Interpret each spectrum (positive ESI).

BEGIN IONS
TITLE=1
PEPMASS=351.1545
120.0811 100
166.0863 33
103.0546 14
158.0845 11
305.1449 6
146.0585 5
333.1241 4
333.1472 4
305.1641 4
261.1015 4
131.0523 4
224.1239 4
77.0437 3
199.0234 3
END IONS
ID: Tentative composition C17H23N2O6+. Confidence 0.57. Eluted at 13.9 min.
Peak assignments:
103.0546 C8H7+
120.0811 C8H10N+
166.0863 C9H12NO2+
333.1472 C17H21N2O5+ (H2O lost)

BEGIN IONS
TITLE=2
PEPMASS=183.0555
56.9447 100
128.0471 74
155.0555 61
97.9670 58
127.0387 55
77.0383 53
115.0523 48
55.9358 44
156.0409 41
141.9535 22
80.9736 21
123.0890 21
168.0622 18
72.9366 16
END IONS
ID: Ion formula C11H7N2O+; adduct and structure open. May be an in-source fragment. Much of the strong signal is not assigned to this ion. Eluted at 13.9 min.

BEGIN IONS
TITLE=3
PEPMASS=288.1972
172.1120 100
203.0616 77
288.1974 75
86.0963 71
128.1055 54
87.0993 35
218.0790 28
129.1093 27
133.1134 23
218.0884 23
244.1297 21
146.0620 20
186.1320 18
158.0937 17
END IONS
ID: Small ions: 172.1120 C12H14N+, 86.0963 C5H12N+. Possible markers: 86.0963 (leucine or isoleucine immonium). Eluted at 13.9 min.

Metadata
Source given for the study: vinegar
Mass spectrometer: Agilent 5977B,  TripleTOF5600
Material: commercial vinegar
Data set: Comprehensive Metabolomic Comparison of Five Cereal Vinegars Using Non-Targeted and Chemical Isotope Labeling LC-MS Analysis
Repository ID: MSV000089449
